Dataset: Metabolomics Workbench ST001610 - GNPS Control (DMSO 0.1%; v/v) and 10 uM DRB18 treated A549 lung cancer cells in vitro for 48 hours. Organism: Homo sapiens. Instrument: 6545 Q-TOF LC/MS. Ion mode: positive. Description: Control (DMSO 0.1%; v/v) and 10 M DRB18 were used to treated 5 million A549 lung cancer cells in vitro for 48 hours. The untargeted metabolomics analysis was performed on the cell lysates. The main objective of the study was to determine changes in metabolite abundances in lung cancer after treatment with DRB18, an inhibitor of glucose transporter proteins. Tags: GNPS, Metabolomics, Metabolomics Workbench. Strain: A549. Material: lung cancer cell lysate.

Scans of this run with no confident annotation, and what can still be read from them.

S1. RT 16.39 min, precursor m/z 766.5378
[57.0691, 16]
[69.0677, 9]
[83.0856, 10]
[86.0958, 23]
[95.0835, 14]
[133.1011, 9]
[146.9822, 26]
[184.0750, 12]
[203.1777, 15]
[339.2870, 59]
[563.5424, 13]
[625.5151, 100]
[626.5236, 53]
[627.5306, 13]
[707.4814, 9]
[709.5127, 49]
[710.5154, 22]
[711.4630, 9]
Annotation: Best ion formula, uncertain: C43H77NO8P+.

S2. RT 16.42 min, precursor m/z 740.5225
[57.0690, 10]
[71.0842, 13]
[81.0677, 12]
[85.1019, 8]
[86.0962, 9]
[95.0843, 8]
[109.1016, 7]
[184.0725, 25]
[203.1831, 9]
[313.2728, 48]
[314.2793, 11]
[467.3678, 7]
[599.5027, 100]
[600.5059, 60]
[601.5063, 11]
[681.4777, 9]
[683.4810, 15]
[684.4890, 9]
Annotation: Best ion formula, uncertain: C41H75NO8P+. This scan alone may not settle the call.
Fragment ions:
m/z 599.5027 C39H67O4+
m/z 313.2728 C19H37O3+
m/z 184.0725 C5H15NO4P+
m/z 109.1016 C8H13+
m/z 86.0962 C5H12N+
m/z 85.1019 C6H13+
m/z 57.0690 C4H9+

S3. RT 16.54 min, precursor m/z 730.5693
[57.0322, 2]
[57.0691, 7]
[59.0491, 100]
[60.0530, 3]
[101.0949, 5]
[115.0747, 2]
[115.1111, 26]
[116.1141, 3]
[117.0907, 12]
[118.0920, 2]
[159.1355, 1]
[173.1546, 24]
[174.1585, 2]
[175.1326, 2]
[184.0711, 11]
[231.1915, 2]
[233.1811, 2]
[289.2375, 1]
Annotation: C37H80NO12+; most likely C37H76O12 as [M+NH4]+. No structure assigned.
Possible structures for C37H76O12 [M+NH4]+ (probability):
CCCCOCC(C)OCC(C)OCC(C)OCC(C)OCC(C)OCC(C)OCC(C)OCC(C)OCC(C)OCC(C)OCC(C)O 0.35
CCCCOC(C)COC(C)COC(C)COC(C)COC(C)COC(C)COC(C)COC(C)COC(C)COC(C)COC(C)CO 0.20
CCCCOCCCOCCCOCCCOCCCOCCCOCCCOCCCOCCCOCCCOCCCOCCCO 0.03
none of these 0.42
Fragment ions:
m/z 117.0907 C6H13O2+
m/z 115.1111 C7H15O+
m/z 101.0949 C6H13O+
m/z 59.0491 C3H7O+
m/z 57.0691 C4H9+
